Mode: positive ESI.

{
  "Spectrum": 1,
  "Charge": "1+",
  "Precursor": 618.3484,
  "data": [[83.0493, 7, "C5H7O+"], [101.0598, 23, "C5H9O2+"], [107.0855, 1], [111.0441, 60, "C6H7O2+"], [119.0856, 1], [129.0546, 57, "C6H9O3+"], [147.0652, 25, "C6H11O4+"], [153.0911, 1], [165.0910, 2], [175.0756, 1], [183.1016, 37, "C10H15O3+"], [201.1122, 100, "C10H17O4+"], [221.0807, 1], [255.1591, 12, "C14H23O4+"], [273.1697, 1], [311.1490, 3], [329.1596, 11, "C16H25O7+"], [347.1698, 1], [383.2068, 5, "C20H31O7+"], [401.2172, 21, "C20H33O8+"], [511.2528, 2], [529.2644, 5, "C26H41O11+ (loss of C4H11NO)"], [601.3221, 6, "C30H49O12+ (loss of NH3)"]]
}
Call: [M+NH4]+ of C30H48O12, probably (AA-BD)3 cyclic, O=C1CCCCC(=O)OCCCCOC(=O)CCCCC(=O)OCCCCOC(=O)CCCCC(=O)OCCCCO1. Likely class: Carboxylic acids and derivatives. (p = 0.82). Retention time: 10.3 min.
Structure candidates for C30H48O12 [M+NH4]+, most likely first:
- (AA-BD)3 cyclic, O=C1CCCCC(=O)OCCCCOC(=O)CCCCC(=O)OCCCCOC(=O)CCCCC(=O)OCCCCO1: 0.82
- something else: 0.18

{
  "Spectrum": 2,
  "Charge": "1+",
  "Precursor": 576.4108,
  "data": [[81.0702, 2], [87.0443, 16, "C4H7O2+"], [89.0599, 100, "C4H9O2+"], [91.0542, 2], [93.0700, 6, "C7H9+"], [95.0493, 2], [107.0856, 3], [119.0493, 3], [119.0857, 4, "C9H11+"], [121.0649, 31, "C8H9O+"], [131.0704, 6, "C6H11O3+"], [133.0861, 74, "C6H13O3+"], [135.0804, 4], [135.1170, 3], [147.0806, 17, "C10H11O+"], [149.0963, 7, "C10H13O+"], [163.1120, 4, "C11H15O+"], [165.0912, 25, "C10H13O2+"], [167.1070, 3], [175.0967, 3], [177.1126, 19, "C8H17O4+"], [177.1274, 3], [191.1069, 5, "C12H15O2+"], [209.1173, 8, "C12H17O3+"], [221.1378, 4], [233.1904, 32, "C16H25O+"], [235.1325, 3], [255.1591, 2], [259.2062, 3], [277.2166, 47, "C18H29O2+"], [298.3474, 3], [321.2429, 9], [359.2071, 3], [447.2593, 13, "C22H39O9+ (loss of C8H19N)"], [559.3851, 21, "C30H55O9+ (loss of NH3)"], [576.4106, 6, "C30H58NO9+ precursor"]]
}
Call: Tentatively Anapoe-X-114, CC(C)(C)CC(C)(C)c1ccc(OCCOCCOCCOCCOCCOCCOCCOCCO)cc1 (C30H54O9, [M+NH4]+). (p = 0.53). Retention time: 10.5 min.
Structure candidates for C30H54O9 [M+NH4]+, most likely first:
- Anapoe-X-114, CC(C)(C)CC(C)(C)c1ccc(OCCOCCOCCOCCOCCOCCOCCOCCO)cc1: 0.53
- CCCCCCCCc1ccc(OCCOCCOCCOCCOCCOCCOCCOCCO)cc1: 0.11
- something else: 0.36

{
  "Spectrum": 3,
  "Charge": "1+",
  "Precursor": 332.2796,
  "data": [[79.0544, 3], [81.0700, 8, "C6H9+"], [83.0857, 15, "C6H11+"], [91.0541, 2], [93.0699, 14, "C7H9+"], [95.0855, 42, "C7H11+"], [97.0648, 9, "C6H9O+"], [97.1012, 3], [105.0698, 2], [107.0855, 28, "C8H11+"], [109.1012, 29, "C8H13+"], [111.0804, 3], [119.0855, 6, "C9H11+"], [121.1012, 26, "C9H13+"], [123.1168, 6, "C9H15+"], [125.0961, 5, "C8H13O+"], [133.1013, 2], [135.1168, 100, "C10H15+ (loss of C8H23NO4)"], [137.1324, 2], [149.1325, 14, "C11H17+ (loss of C7H21NO4)"], [151.1483, 3], [153.1274, 21, "C10H17O+ (loss of C8H21NO3)"], [163.1482, 2], [191.1794, 31], [209.1900, 6], [239.1638, 3], [314.2823, 2]]
}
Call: Ion C18H38NO4+, likely [M+NH4]+ of C18H34O4; structure open. (p = 0.89). Retention time: 9.8 min.
Structure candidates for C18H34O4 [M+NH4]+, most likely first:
- CC(C)CC(C)(C#CC(C)(CC(C)C)OCCO)OCCO: 0.29
- something else: 0.71

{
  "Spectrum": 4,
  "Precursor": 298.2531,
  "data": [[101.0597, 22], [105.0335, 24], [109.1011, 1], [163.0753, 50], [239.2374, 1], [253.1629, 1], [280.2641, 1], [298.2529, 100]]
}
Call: Tentative composition C21H32N+. Possibly formed in the source. Retention time: 9.7 min.

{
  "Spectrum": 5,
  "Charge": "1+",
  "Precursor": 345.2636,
  "data": [[79.0544, 17, "C6H7+"], [81.0700, 35, "C6H9+"], [83.0857, 12, "C6H11+"], [85.1013, 58, "C6H13+"], [91.0542, 11, "C7H7+"], [93.0699, 33, "C7H9+"], [95.0856, 61, "C7H11+"], [97.1012, 14, "C7H13+"], [99.0805, 11, "C6H11O+"], [105.0699, 15, "C8H9+"], [107.0855, 24, "C8H11+"], [109.1013, 12, "C8H13+"], [113.0961, 68, "C7H13O+"], [119.0855, 13, "C9H11+"], [121.1012, 60, "C9H13+"], [125.0962, 16, "C8H13O+"], [131.0856, 16, "C10H11+"], [133.1012, 14, "C10H13+"], [135.1169, 11, "C10H15+"], [139.1118, 49, "C9H15O+"], [147.1169, 32, "C11H15+ (loss of C8H22O5)"], [149.0962, 29, "C10H13O+ (loss of C9H24O4)"], [151.1118, 10, "C10H15O+ (loss of C9H22O4)"], [155.1067, 18, "C9H15O2+ (loss of C10H22O3)"], [157.1222, 13, "C9H17O2+ (loss of C10H20O3)"], [161.1326, 9, "C12H17+ (loss of C7H20O5)"], [165.1274, 39, "C11H17O+ (loss of C8H20O4)"], [167.1067, 18, "C10H15O2+ (loss of C9H22O3)"], [183.1380, 24, "C11H19O2+ (loss of C8H18O3)"], [185.1174, 26, "C10H17O3+ (loss of C9H20O2)"], [193.1223, 17], [217.1434, 21, "C11H21O4+ (loss of C8H16O)"], [259.2056, 16, "C18H27O+ (loss of CH10O4)"], [277.2164, 100, "C18H29O2+ (loss of CH8O3)"], [295.2270, 32, "C18H31O3+ (loss of CH6O2)"], [309.2426, 54, "C19H33O3+ (loss of 2 H2O)"]]
}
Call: Tentatively the lipid FA 18:1;O3 methyl ester (C19H36O5, [M+H]+). (p = 0.54). Retention time: 10.2 min.

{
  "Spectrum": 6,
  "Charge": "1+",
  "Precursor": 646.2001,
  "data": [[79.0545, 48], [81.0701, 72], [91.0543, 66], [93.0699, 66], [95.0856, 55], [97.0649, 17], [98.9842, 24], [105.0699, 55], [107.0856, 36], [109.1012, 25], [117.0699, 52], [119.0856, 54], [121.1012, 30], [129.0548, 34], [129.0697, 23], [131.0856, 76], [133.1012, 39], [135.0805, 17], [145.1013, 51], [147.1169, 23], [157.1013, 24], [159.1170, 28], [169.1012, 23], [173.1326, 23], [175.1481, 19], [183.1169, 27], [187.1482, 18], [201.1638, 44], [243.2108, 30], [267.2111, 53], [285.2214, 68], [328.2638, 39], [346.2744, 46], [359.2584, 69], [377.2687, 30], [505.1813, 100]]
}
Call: Mass differences fit C2H8NO4P to 505.1813. Fragments with one fitting formula: 173.1326 C13H17+, 169.1012 C13H13+, 159.1170 C12H15+, 157.1013 C12H13+, 147.1169 C11H15+, 145.1013 C11H13+, 135.0805 C9H11O+, 133.1012 C10H13+, 131.0856 C10H11+, 129.0697 C10H9+, 129.0548 C6H9O3+, 121.1012 C9H13+, 119.0856 C9H11+, 117.0699 C9H9+, 109.1012 C8H13+, 107.0856 C8H11+, 105.0699 C8H9+, 97.0649 C6H9O+, 95.0856 C7H11+, 93.0699 C7H9+, 91.0543 C7H7+, 81.0701 C6H9+, 79.0545 C6H7+. Commonly read as 91.0543 (benzyl or tropylium), though other structures fit. Retention time: 9.7 min.

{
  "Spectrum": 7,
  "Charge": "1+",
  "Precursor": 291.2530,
  "data": [[81.0701, 2], [83.0857, 6, "C6H11+"], [85.1013, 24, "C6H13+"], [89.0598, 100], [93.0700, 2], [95.0856, 3], [97.1012, 4], [107.0703, 4, "C4H11O3+ (loss of C12H24O)"], [107.0855, 1], [109.1011, 2], [121.1013, 2], [133.0860, 20], [137.0423, 1], [145.1011, 1], [147.0263, 2], [149.0421, 5], [149.0964, 1], [151.0578, 2], [151.0966, 28, "C6H15O4+ (loss of C10H20)"], [161.0421, 8], [163.0577, 5], [165.0733, 3], [171.1173, 2], [175.0577, 14], [177.0733, 6], [185.1324, 2], [189.0733, 16], [191.0892, 4], [203.0889, 18], [205.1048, 2], [217.1047, 20], [231.1202, 11], [245.1355, 2], [273.1626, 2], [273.2207, 1], [274.1749, 3]]
}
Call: [M+H]+ of C16H34O4; a weak lead is 2-[2-(2-decoxyethoxy)ethoxy]ethanol, CCCCCCCCCCOCCOCCOCCO or something close to it. Likely class: Organooxygen compounds. (p = 0.54). Retention time: 10.5 min.
Structure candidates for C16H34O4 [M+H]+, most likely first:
- 2-[2-(2-decoxyethoxy)ethoxy]ethanol, CCCCCCCCCCOCCOCCOCCO: 0.54
- 2-[2-[2-(8-methylnonoxy)ethoxy]ethoxy]ethanol, CC(C)CCCCCCCOCCOCCOCCO: 0.07
- 2-[2-[2-(3-methylnonoxy)ethoxy]ethoxy]ethanol, CCCCCCC(C)CCOCCOCCOCCO: 0.03
- 2-[2-[2-(7-methylnonoxy)ethoxy]ethoxy]ethanol, CCC(C)CCCCCCOCCOCCOCCO: 0.03
- something else: 0.33

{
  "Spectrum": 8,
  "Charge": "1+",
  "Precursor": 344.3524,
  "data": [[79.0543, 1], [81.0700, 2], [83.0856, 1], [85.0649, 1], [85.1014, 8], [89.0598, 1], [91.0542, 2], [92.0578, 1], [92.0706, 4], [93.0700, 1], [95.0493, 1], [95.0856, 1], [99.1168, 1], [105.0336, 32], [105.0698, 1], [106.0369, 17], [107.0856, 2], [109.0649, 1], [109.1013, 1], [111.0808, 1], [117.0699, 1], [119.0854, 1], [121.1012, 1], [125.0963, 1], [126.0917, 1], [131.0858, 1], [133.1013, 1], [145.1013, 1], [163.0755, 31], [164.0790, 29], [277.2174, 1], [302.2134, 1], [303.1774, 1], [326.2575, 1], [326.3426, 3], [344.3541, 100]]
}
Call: Fragments with one fitting formula: 107.0856 C8H11+, 92.0706 C3H10NO2+, 85.1014 C6H13+, 81.0700 C6H9+. Retention time: 10.5 min.

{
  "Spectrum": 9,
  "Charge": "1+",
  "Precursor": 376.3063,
  "data": [[79.0545, 3], [81.0700, 4], [83.0857, 14, "C6H11+"], [89.0598, 31], [91.0541, 3], [93.0699, 14, "C7H9+"], [95.0856, 35, "C7H11+"], [97.0648, 9, "C6H9O+"], [97.1012, 3], [105.0698, 2], [107.0856, 30, "C8H11+"], [109.1012, 24, "C8H13+"], [111.0805, 3], [119.0856, 6, "C9H11+"], [121.1012, 24, "C9H13+"], [123.1169, 3], [125.0962, 5, "C8H13O+"], [133.0860, 15], [135.1168, 100, "C10H15+"], [137.0961, 2], [149.1326, 11, "C11H17+"], [151.0966, 55, "C6H15O4+"], [151.1481, 2], [153.1274, 19, "C10H17O+"], [167.1431, 2], [191.1794, 23, "C14H23+ (loss of C6H19NO5)"], [209.1901, 6], [358.3479, 2]]
}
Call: Ion C20H42NO5+, likely [M+NH4]+ of C20H38O5; structure open. (p = 0.89). Retention time: 9.8 min.

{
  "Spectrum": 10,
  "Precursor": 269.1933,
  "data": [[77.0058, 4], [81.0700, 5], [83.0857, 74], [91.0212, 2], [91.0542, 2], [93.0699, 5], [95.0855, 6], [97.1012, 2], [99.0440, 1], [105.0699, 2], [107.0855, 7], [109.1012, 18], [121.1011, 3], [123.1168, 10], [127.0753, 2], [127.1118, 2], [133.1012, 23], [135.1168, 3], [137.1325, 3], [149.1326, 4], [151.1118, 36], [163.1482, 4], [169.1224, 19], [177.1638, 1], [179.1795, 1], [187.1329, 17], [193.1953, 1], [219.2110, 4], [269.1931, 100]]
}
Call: Formula candidates: C16H29OS+ (86% of fragment height). Fragments with one fitting formula: 151.1118 C10H15O+, 123.1168 C9H15+, 109.1012 C8H13+, 107.0855 C8H11+, 95.0855 C7H11+, 93.0699 C7H9+, 83.0857 C6H11+, 81.0700 C6H9+. Retention time: 10.0 min.

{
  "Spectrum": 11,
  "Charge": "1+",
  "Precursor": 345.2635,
  "data": [[79.0544, 19, "C6H7+"], [81.0700, 35, "C6H9+"], [83.0856, 14, "C6H11+"], [85.1012, 56, "C6H13+"], [91.0542, 12, "C7H7+"], [93.0699, 32, "C7H9+"], [95.0855, 45, "C7H11+"], [97.1012, 25, "C7H13+"], [99.0804, 13, "C6H11O+"], [105.0699, 14, "C8H9+"], [107.0855, 30, "C8H11+"], [109.1012, 20, "C8H13+"], [113.0961, 55, "C7H13O+"], [119.0855, 15, "C9H11+"], [121.1011, 51, "C9H13+"], [125.0961, 27, "C8H13O+"], [131.0855, 14, "C10H11+"], [133.1012, 14, "C10H13+"], [135.1168, 14, "C10H15+"], [139.1117, 48, "C9H15O+"], [141.1273, 22, "C9H17O+"], [147.1168, 22, "C11H15+ (loss of C8H22O5)"], [149.0961, 28, "C10H13O+ (loss of C9H24O4)"], [155.1066, 19, "C9H15O2+ (loss of C10H22O3)"], [161.1325, 12, "C12H17+ (loss of C7H20O5)"], [165.1274, 28, "C11H17O+ (loss of C8H20O4)"], [167.1066, 16, "C10H15O2+ (loss of C9H22O3)"], [183.1380, 26, "C11H19O2+ (loss of C8H18O3)"], [185.1173, 26, "C10H17O3+ (loss of C9H20O2)"], [189.1120, 11, "C9H17O4+ (loss of C10H20O)"], [193.1223, 13], [217.1432, 13, "C11H21O4+ (loss of C8H16O)"], [259.2057, 15, "C18H27O+ (loss of CH10O4)"], [277.2163, 100, "C18H29O2+ (loss of CH8O3)"], [295.2268, 59, "C18H31O3+ (loss of CH6O2)"], [309.2425, 33, "C19H33O3+ (loss of 2 H2O)"]]
}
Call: Tentatively the lipid FA 18:1;O3 methyl ester (C19H36O5, [M+H]+). (p = 0.54). Retention time: 9.7 min.

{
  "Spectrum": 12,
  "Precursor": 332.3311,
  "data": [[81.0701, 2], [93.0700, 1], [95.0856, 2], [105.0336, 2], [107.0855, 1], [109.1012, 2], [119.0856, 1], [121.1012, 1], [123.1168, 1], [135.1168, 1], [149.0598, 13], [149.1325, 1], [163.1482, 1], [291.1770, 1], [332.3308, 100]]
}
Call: Composition C23H42N+; not identified further. A better scan would help confirm this. Retention time: 10.0 min.

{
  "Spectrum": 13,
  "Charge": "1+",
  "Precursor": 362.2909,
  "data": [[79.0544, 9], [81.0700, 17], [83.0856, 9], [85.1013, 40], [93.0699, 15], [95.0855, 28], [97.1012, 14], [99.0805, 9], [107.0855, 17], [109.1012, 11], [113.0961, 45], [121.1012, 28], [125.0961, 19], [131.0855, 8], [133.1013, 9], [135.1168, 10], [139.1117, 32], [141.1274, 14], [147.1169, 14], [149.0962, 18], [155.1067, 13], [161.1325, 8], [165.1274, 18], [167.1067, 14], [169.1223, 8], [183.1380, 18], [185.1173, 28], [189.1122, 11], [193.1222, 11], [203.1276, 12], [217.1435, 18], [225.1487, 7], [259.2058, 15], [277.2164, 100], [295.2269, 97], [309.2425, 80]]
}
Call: Formula candidates: C19H40NO5+ (100% of fragment height). Under C19H40NO5+: peaks explained: 309.2425 C19H33O3+, 295.2269 C18H31O3+, 277.2164 C18H29O2+, 259.2058 C18H27O+, 217.1435 C11H21O4+, 203.1276 C10H19O4+, 193.1222 C12H17O2+, 189.1122 C9H17O4+, 185.1173 C10H17O3+, 183.1380 C11H19O2+, 169.1223 C10H17O2+, 167.1067 C10H15O2+, 165.1274 C11H17O+, 161.1325 C12H17+, 155.1067 C9H15O2+, 149.0962 C10H13O+, 147.1169 C11H15+, 141.1274 C9H17O+, 139.1117 C9H15O+, 135.1168 C10H15+, 133.1013 C10H13+, 131.0855 C10H11+, 125.0961 C8H13O+, 121.1012 C9H13+, 113.0961 C7H13O+, 109.1012 C8H13+, 107.0855 C8H11+, 99.0805 C6H11O+, 97.1012 C7H13+, 95.0855 C7H11+, 93.0699 C7H9+, 85.1013 C6H13+, 83.0856 C6H11+, 81.0700 C6H9+, 79.0544 C6H7+. Retention time: 9.7 min.

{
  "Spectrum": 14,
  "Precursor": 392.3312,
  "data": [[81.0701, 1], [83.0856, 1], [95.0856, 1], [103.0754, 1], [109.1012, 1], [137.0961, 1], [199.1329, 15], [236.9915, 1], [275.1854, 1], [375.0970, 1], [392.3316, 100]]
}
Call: Fragments with one fitting formula: 137.0961 C9H13O+, 109.1012 C8H13+. Retention time: 10.4 min.

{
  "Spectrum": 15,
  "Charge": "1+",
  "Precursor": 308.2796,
  "data": [[83.0857, 2], [85.1013, 24, "C6H13+"], [89.0598, 100], [95.0856, 1], [97.1012, 1], [99.1169, 1], [100.1121, 5], [107.0703, 6, "C4H11O3+"], [133.0859, 31], [141.1638, 1], [151.0966, 74, "C6H15O4+ (loss of C10H23N)"], [229.2163, 3], [258.2299, 2], [291.2531, 23, "C16H35O4+ (loss of NH3)"]]
}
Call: [M+NH4]+ of C16H34O4; a weak lead is 2-[2-(2-decoxyethoxy)ethoxy]ethanol, CCCCCCCCCCOCCOCCOCCO or something close to it. Likely class: Organooxygen compounds. (p = 0.56). Retention time: 10.5 min.
Structure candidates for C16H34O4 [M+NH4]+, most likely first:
- 2-[2-(2-decoxyethoxy)ethoxy]ethanol, CCCCCCCCCCOCCOCCOCCO: 0.56
- 2-[2-[2-(8-methylnonoxy)ethoxy]ethoxy]ethanol, CC(C)CCCCCCCOCCOCCOCCO: 0.11
- something else: 0.33

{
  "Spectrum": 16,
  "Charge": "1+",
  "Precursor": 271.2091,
  "data": [[77.0058, 5, "C2H5OS+ (loss of C14H26)"], [79.0544, 1, "C6H7+ (loss of C10H24OS)"], [81.0700, 8, "C6H9+ (loss of C10H22OS)"], [83.0857, 7, "C6H11+ (loss of C10H20OS)"], [85.1013, 2, "C6H13+ (loss of C10H18OS)"], [87.0264, 1, "C4H7S+ (loss of C12H24O)"], [91.0212, 2, "C3H7OS+ (loss of C13H24)"], [93.0699, 1, "C7H9+ (loss of C9H22OS)"], [95.0856, 12, "C7H11+ (loss of C9H20OS)"], [97.1012, 7, "C7H13+ (loss of C9H18OS)"], [101.0421, 1, "C5H9S+ (loss of C11H22O)"], [105.0369, 2, "C4H9OS+ (loss of C12H22)"], [107.0856, 1, "C8H11+ (loss of C8H20OS)"], [109.1012, 10, "C8H13+ (loss of C8H18OS)"], [111.1169, 5, "C8H15+ (loss of C8H16OS)"], [115.0577, 1, "C6H11S+ (loss of C10H20O)"], [119.0526, 2, "C5H11OS+ (loss of C11H20)"], [121.1011, 1, "C9H13+ (loss of C7H18OS)"], [123.1168, 7, "C9H15+ (loss of C7H16OS)"], [125.1325, 3, "C9H17+ (loss of C7H14OS)"], [129.0733, 1, "C7H13S+ (loss of C9H18O)"], [133.0683, 3, "C6H13OS+ (loss of C10H18)"], [135.1169, 1, "C10H15+ (loss of C6H16OS)"], [137.1325, 5, "C10H17+ (loss of C6H14OS)"], [139.1481, 1, "C10H19+ (loss of C6H12OS)"], [147.0837, 2, "C7H15OS+ (loss of C9H16)"], [149.1324, 1, "C11H17+ (loss of C5H14OS)"], [151.1483, 3, "C11H19+ (loss of C5H12OS)"], [161.0993, 1, "C8H17OS+ (loss of C8H14)"], [163.1483, 1, "C12H19+ (loss of C4H12OS)"], [165.1639, 2, "C12H21+ (loss of C4H10OS)"], [187.1145, 1, "C10H19OS+ (loss of C6H12)"], [215.1463, 1, "C12H23OS+ (loss of C4H8)"], [219.2113, 1, "C16H27+ (loss of H4OS)"], [221.2267, 2, "C16H29+ (loss of H2OS)"], [271.2094, 100, "C16H31OS+ precursor"]]
}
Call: Ion C16H31OS+, likely [M+H]+ of C16H30OS; structure open. (p = 0.88). Retention time: 10.4 min.

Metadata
Source given for the study: environmental samples
Mass spectrometer: Q Exactive
Study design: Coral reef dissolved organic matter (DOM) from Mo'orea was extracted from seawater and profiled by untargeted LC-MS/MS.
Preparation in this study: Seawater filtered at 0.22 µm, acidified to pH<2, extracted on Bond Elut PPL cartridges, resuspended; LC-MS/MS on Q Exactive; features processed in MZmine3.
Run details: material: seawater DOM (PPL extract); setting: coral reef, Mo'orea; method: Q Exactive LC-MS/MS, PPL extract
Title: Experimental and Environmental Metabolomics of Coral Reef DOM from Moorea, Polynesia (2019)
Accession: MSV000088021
